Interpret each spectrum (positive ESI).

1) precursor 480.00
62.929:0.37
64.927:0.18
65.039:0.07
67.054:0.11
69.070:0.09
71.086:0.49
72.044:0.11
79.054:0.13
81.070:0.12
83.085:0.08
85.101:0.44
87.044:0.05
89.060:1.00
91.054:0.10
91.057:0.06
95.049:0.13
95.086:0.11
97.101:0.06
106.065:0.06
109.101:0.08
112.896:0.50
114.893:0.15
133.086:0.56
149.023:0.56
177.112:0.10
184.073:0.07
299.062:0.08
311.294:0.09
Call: Low-mass fragments fit 133.086 C6H13O3+, 109.101 C8H13+, 106.065 C7H8N+, 97.101 C7H13+, 95.086 C7H11+, 95.049 C6H7O+, 91.054 C7H7+, 89.060 C4H9O2+, 87.044 C4H7O2+, 85.101 C6H13+, 83.085 C6H11+, 81.070 C6H9+, 79.054 C6H7+, 72.044 C3H6NO+, 71.086 C5H11+, 69.070 C5H9+, 67.054 C5H7+, 65.039 C5H5+. Often a marker: 133.086 (polyethylene glycol unit), 89.060 (polyethylene glycol unit); isomers are possible. No formula scored well. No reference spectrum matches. Retention 1594 s.

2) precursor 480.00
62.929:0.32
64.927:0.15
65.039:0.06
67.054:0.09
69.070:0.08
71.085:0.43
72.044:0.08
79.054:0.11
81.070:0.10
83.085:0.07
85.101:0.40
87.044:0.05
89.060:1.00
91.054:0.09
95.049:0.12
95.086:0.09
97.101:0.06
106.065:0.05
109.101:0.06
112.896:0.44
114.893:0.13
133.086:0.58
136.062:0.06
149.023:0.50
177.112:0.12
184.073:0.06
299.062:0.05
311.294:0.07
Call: Low-mass fragments fit 149.023 C8H5O3+, 136.062 C5H6N5+, 133.086 C6H13O3+, 109.101 C8H13+, 106.065 C7H8N+, 97.101 C7H13+, 95.086 C7H11+, 95.049 C6H7O+, 91.054 C7H7+, 89.060 C4H9O2+, 87.044 C4H7O2+, 85.101 C6H13+, 83.085 C6H11+, 81.070 C6H9+, 79.054 C6H7+, 72.044 C3H6NO+, 71.085 C5H11+, 69.070 C5H9+, 67.054 C5H7+, 65.039 C5H5+. Often a marker: 149.023 (phthalate), 133.086 (polyethylene glycol unit), 89.060 (polyethylene glycol unit); isomers are possible. No formula scored well. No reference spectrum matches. Retention 1593 s.

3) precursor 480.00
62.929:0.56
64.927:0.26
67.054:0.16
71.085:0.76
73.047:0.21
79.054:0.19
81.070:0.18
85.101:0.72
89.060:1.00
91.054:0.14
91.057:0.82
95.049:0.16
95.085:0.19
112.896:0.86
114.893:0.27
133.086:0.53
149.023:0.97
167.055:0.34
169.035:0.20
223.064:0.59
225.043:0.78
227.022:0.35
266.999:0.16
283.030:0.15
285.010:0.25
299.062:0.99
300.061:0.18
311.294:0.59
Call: Low-mass fragments fit 149.023 C8H5O3+, 133.086 C6H13O3+, 95.085 C7H11+, 95.049 C6H7O+, 91.054 C7H7+, 89.060 C4H9O2+, 85.101 C6H13+, 81.070 C6H9+, 79.054 C6H7+, 71.085 C5H11+, 67.054 C5H7+. Often a marker: 149.023 (phthalate), 133.086 (polyethylene glycol unit), 89.060 (polyethylene glycol unit); isomers are possible. No formula scored well. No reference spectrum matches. Retention 1596 s.

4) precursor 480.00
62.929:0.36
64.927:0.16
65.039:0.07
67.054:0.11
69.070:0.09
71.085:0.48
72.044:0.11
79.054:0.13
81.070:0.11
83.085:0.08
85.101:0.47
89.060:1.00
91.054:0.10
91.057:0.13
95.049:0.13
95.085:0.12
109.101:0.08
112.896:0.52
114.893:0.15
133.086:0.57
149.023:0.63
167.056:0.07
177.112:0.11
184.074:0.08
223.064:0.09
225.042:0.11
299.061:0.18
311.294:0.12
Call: Low-mass fragments fit 149.023 C8H5O3+, 133.086 C6H13O3+, 109.101 C8H13+, 95.085 C7H11+, 95.049 C6H7O+, 91.054 C7H7+, 89.060 C4H9O2+, 85.101 C6H13+, 83.085 C6H11+, 81.070 C6H9+, 79.054 C6H7+, 72.044 C3H6NO+, 71.085 C5H11+, 69.070 C5H9+, 67.054 C5H7+, 65.039 C5H5+. Often a marker: 149.023 (phthalate), 133.086 (polyethylene glycol unit), 89.060 (polyethylene glycol unit); isomers are possible. No formula scored well. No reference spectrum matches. Retention 1594 s.

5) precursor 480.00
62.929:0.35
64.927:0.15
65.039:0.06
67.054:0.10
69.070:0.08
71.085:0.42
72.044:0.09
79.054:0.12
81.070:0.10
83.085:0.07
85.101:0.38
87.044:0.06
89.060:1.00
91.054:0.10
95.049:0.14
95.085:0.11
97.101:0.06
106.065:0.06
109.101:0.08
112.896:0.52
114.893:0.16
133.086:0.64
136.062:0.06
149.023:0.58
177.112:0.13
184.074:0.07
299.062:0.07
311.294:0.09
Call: Low-mass fragments fit 149.023 C8H5O3+, 136.062 C5H6N5+, 133.086 C6H13O3+, 109.101 C8H13+, 106.065 C7H8N+, 97.101 C7H13+, 95.085 C7H11+, 95.049 C6H7O+, 91.054 C7H7+, 89.060 C4H9O2+, 87.044 C4H7O2+, 85.101 C6H13+, 83.085 C6H11+, 81.070 C6H9+, 79.054 C6H7+, 72.044 C3H6NO+, 71.085 C5H11+, 69.070 C5H9+, 67.054 C5H7+, 65.039 C5H5+. Often a marker: 149.023 (phthalate), 133.086 (polyethylene glycol unit), 89.060 (polyethylene glycol unit); isomers are possible. No formula scored well. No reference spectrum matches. Retention 1593 s.

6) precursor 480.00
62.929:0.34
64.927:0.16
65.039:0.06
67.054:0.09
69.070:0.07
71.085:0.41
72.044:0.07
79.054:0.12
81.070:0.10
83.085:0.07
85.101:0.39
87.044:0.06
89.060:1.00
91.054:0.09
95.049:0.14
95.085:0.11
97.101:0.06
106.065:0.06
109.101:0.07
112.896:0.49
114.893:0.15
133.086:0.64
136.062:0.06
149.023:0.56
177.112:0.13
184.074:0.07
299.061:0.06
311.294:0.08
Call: Low-mass fragments fit 149.023 C8H5O3+, 136.062 C5H6N5+, 133.086 C6H13O3+, 109.101 C8H13+, 106.065 C7H8N+, 97.101 C7H13+, 95.085 C7H11+, 95.049 C6H7O+, 91.054 C7H7+, 89.060 C4H9O2+, 87.044 C4H7O2+, 85.101 C6H13+, 83.085 C6H11+, 81.070 C6H9+, 79.054 C6H7+, 72.044 C3H6NO+, 71.085 C5H11+, 69.070 C5H9+, 67.054 C5H7+, 65.039 C5H5+. Often a marker: 149.023 (phthalate), 133.086 (polyethylene glycol unit), 89.060 (polyethylene glycol unit); isomers are possible. No formula scored well. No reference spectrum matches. Retention 1593 s.

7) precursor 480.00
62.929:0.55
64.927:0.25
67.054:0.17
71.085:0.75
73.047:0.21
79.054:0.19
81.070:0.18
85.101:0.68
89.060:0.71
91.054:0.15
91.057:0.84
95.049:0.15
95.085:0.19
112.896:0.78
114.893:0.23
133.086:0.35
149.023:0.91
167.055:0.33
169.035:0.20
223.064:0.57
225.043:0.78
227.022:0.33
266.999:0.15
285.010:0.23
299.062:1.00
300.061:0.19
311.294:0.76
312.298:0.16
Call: Low-mass fragments fit 149.023 C8H5O3+, 133.086 C6H13O3+, 95.085 C7H11+, 95.049 C6H7O+, 91.054 C7H7+, 89.060 C4H9O2+, 85.101 C6H13+, 81.070 C6H9+, 79.054 C6H7+, 71.085 C5H11+, 67.054 C5H7+. Often a marker: 149.023 (phthalate), 133.086 (polyethylene glycol unit), 91.054 (benzyl or tropylium); isomers are possible. No formula scored well. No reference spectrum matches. Retention 1597 s.

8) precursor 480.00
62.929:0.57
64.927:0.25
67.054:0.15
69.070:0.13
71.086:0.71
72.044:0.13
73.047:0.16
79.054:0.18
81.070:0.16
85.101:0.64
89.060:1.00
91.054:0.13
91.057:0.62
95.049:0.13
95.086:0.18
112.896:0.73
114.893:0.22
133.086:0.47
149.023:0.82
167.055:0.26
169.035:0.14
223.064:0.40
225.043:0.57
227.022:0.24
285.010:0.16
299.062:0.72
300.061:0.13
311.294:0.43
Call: Low-mass fragments fit 133.086 C6H13O3+, 95.086 C7H11+, 95.049 C6H7O+, 91.054 C7H7+, 89.060 C4H9O2+, 85.101 C6H13+, 81.070 C6H9+, 79.054 C6H7+, 72.044 C3H6NO+, 71.086 C5H11+, 69.070 C5H9+, 67.054 C5H7+. Often a marker: 133.086 (polyethylene glycol unit), 89.060 (polyethylene glycol unit); isomers are possible. No formula scored well. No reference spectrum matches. Retention 1596 s.

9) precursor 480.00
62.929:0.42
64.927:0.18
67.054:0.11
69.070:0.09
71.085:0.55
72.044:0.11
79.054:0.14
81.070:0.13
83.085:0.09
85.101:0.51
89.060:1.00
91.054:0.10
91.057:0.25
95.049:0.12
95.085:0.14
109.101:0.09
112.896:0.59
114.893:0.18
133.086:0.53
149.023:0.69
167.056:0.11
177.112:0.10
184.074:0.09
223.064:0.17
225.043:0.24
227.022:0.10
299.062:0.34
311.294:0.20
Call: Low-mass fragments fit 149.023 C8H5O3+, 133.086 C6H13O3+, 109.101 C8H13+, 95.085 C7H11+, 95.049 C6H7O+, 91.054 C7H7+, 89.060 C4H9O2+, 85.101 C6H13+, 83.085 C6H11+, 81.070 C6H9+, 79.054 C6H7+, 72.044 C3H6NO+, 71.085 C5H11+, 69.070 C5H9+, 67.054 C5H7+. Often a marker: 149.023 (phthalate), 133.086 (polyethylene glycol unit), 89.060 (polyethylene glycol unit); isomers are possible. No formula scored well. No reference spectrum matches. Retention 1595 s.

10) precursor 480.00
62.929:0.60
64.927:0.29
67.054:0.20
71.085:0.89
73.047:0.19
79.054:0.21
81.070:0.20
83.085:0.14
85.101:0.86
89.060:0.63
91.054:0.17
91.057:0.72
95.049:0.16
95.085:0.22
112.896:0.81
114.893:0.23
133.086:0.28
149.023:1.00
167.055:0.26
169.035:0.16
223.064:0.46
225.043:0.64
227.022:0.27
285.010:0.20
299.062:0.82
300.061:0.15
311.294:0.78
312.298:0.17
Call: Low-mass fragments fit 149.023 C8H5O3+, 133.086 C6H13O3+, 95.085 C7H11+, 95.049 C6H7O+, 91.054 C7H7+, 89.060 C4H9O2+, 85.101 C6H13+, 83.085 C6H11+, 81.070 C6H9+, 79.054 C6H7+, 71.085 C5H11+, 67.054 C5H7+. Often a marker: 149.023 (phthalate), 133.086 (polyethylene glycol unit), 91.054 (benzyl or tropylium); isomers are possible. No formula scored well. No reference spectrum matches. Retention 1598 s.

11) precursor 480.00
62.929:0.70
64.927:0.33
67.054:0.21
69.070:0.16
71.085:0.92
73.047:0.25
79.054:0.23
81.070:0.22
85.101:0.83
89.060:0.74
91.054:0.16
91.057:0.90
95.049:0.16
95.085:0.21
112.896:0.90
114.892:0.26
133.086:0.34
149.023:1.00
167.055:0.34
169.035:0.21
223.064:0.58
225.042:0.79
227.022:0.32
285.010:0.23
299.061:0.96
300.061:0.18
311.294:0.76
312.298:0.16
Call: Low-mass fragments fit 149.023 C8H5O3+, 133.086 C6H13O3+, 95.085 C7H11+, 95.049 C6H7O+, 91.054 C7H7+, 89.060 C4H9O2+, 85.101 C6H13+, 81.070 C6H9+, 79.054 C6H7+, 71.085 C5H11+, 69.070 C5H9+, 67.054 C5H7+. Often a marker: 149.023 (phthalate), 133.086 (polyethylene glycol unit), 91.054 (benzyl or tropylium); isomers are possible. No formula scored well. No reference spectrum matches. Retention 1597 s.

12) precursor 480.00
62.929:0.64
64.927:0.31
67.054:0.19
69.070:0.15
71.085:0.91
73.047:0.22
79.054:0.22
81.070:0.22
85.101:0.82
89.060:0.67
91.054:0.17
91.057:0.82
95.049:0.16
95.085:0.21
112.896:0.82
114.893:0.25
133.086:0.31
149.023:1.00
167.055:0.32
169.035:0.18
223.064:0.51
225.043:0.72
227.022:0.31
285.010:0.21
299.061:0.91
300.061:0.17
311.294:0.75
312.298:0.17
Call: Low-mass fragments fit 149.023 C8H5O3+, 133.086 C6H13O3+, 95.085 C7H11+, 95.049 C6H7O+, 91.054 C7H7+, 89.060 C4H9O2+, 85.101 C6H13+, 81.070 C6H9+, 79.054 C6H7+, 71.085 C5H11+, 69.070 C5H9+, 67.054 C5H7+. Often a marker: 149.023 (phthalate), 133.086 (polyethylene glycol unit), 91.054 (benzyl or tropylium); isomers are possible. No formula scored well. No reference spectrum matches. Retention 1598 s.

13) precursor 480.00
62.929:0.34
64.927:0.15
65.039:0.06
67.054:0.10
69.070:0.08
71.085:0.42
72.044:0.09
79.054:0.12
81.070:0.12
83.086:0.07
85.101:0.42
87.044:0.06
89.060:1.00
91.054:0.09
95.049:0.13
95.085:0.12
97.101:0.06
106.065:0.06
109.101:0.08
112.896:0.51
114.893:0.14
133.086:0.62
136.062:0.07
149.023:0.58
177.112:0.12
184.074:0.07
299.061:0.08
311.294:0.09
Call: Low-mass fragments fit 149.023 C8H5O3+, 136.062 C5H6N5+, 133.086 C6H13O3+, 109.101 C8H13+, 106.065 C7H8N+, 97.101 C7H13+, 95.085 C7H11+, 95.049 C6H7O+, 91.054 C7H7+, 89.060 C4H9O2+, 87.044 C4H7O2+, 85.101 C6H13+, 83.086 C6H11+, 81.070 C6H9+, 79.054 C6H7+, 72.044 C3H6NO+, 71.085 C5H11+, 69.070 C5H9+, 67.054 C5H7+, 65.039 C5H5+. Often a marker: 149.023 (phthalate), 133.086 (polyethylene glycol unit), 89.060 (polyethylene glycol unit); isomers are possible. No formula scored well. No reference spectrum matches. Retention 1594 s.

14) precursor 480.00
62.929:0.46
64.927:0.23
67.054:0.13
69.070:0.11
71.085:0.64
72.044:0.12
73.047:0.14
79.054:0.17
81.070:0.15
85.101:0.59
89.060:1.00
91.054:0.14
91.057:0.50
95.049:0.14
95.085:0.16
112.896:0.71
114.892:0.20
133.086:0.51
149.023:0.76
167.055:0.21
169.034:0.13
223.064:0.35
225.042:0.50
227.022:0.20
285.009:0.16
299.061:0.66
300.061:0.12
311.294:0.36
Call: Low-mass fragments fit 149.023 C8H5O3+, 133.086 C6H13O3+, 95.085 C7H11+, 95.049 C6H7O+, 91.054 C7H7+, 89.060 C4H9O2+, 85.101 C6H13+, 81.070 C6H9+, 79.054 C6H7+, 72.044 C3H6NO+, 71.085 C5H11+, 69.070 C5H9+, 67.054 C5H7+. Often a marker: 149.023 (phthalate), 133.086 (polyethylene glycol unit), 89.060 (polyethylene glycol unit); isomers are possible. No formula scored well. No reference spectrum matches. Retention 1596 s.

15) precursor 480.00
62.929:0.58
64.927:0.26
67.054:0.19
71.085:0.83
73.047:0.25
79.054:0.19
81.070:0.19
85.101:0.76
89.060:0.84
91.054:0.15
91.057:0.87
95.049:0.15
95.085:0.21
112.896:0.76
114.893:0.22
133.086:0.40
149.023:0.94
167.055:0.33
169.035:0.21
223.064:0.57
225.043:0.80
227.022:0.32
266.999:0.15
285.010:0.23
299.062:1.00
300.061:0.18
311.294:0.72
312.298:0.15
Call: Low-mass fragments fit 133.086 C6H13O3+, 95.085 C7H11+, 95.049 C6H7O+, 91.054 C7H7+, 89.060 C4H9O2+, 85.101 C6H13+, 81.070 C6H9+, 79.054 C6H7+, 71.085 C5H11+, 67.054 C5H7+. Often a marker: 133.086 (polyethylene glycol unit), 91.054 (benzyl or tropylium), 89.060 (polyethylene glycol unit); isomers are possible. No formula scored well. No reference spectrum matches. Retention 1597 s.

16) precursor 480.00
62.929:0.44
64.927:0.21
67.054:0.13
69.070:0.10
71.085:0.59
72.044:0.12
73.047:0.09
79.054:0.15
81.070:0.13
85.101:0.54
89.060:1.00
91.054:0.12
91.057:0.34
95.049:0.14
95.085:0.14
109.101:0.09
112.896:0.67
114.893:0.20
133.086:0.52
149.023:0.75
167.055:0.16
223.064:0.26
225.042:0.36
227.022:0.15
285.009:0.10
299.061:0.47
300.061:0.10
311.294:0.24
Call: Low-mass fragments fit 149.023 C8H5O3+, 133.086 C6H13O3+, 109.101 C8H13+, 95.085 C7H11+, 95.049 C6H7O+, 91.054 C7H7+, 89.060 C4H9O2+, 85.101 C6H13+, 81.070 C6H9+, 79.054 C6H7+, 72.044 C3H6NO+, 71.085 C5H11+, 69.070 C5H9+, 67.054 C5H7+. Often a marker: 149.023 (phthalate), 133.086 (polyethylene glycol unit), 89.060 (polyethylene glycol unit); isomers are possible. No formula scored well. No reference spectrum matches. Retention 1595 s.

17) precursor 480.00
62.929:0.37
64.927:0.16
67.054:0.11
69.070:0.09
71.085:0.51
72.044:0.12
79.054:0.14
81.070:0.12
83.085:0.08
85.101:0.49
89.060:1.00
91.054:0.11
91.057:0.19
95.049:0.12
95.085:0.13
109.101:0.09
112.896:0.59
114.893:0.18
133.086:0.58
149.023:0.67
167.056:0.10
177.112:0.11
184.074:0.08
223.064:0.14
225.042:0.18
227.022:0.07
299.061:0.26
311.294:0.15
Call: Low-mass fragments fit 149.023 C8H5O3+, 133.086 C6H13O3+, 109.101 C8H13+, 95.085 C7H11+, 95.049 C6H7O+, 91.054 C7H7+, 89.060 C4H9O2+, 85.101 C6H13+, 83.085 C6H11+, 81.070 C6H9+, 79.054 C6H7+, 72.044 C3H6NO+, 71.085 C5H11+, 69.070 C5H9+, 67.054 C5H7+. Often a marker: 149.023 (phthalate), 133.086 (polyethylene glycol unit), 89.060 (polyethylene glycol unit); isomers are possible. No formula scored well. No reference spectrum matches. Retention 1595 s.

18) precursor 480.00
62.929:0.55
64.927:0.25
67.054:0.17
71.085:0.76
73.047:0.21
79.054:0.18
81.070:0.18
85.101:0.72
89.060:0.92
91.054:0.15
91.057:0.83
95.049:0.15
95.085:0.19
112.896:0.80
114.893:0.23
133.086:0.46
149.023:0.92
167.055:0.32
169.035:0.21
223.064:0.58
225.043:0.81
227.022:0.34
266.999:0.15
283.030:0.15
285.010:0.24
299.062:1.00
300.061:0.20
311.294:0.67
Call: Low-mass fragments fit 149.023 C8H5O3+, 133.086 C6H13O3+, 95.085 C7H11+, 95.049 C6H7O+, 91.054 C7H7+, 89.060 C4H9O2+, 85.101 C6H13+, 81.070 C6H9+, 79.054 C6H7+, 71.085 C5H11+, 67.054 C5H7+. Often a marker: 149.023 (phthalate), 133.086 (polyethylene glycol unit), 91.054 (benzyl or tropylium); isomers are possible. No formula scored well. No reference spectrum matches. Retention 1597 s.

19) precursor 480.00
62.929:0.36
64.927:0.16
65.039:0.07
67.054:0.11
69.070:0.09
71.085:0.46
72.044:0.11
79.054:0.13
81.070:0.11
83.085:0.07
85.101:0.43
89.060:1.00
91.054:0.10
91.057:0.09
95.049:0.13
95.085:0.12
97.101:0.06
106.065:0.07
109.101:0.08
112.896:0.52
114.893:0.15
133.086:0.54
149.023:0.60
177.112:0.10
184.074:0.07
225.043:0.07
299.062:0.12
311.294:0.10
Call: Low-mass fragments fit 149.023 C8H5O3+, 133.086 C6H13O3+, 109.101 C8H13+, 106.065 C7H8N+, 97.101 C7H13+, 95.085 C7H11+, 95.049 C6H7O+, 91.054 C7H7+, 89.060 C4H9O2+, 85.101 C6H13+, 83.085 C6H11+, 81.070 C6H9+, 79.054 C6H7+, 72.044 C3H6NO+, 71.085 C5H11+, 69.070 C5H9+, 67.054 C5H7+, 65.039 C5H5+. Often a marker: 149.023 (phthalate), 133.086 (polyethylene glycol unit), 89.060 (polyethylene glycol unit); isomers are possible. No formula scored well. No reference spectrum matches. Retention 1594 s.

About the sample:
Run type: blank
Method: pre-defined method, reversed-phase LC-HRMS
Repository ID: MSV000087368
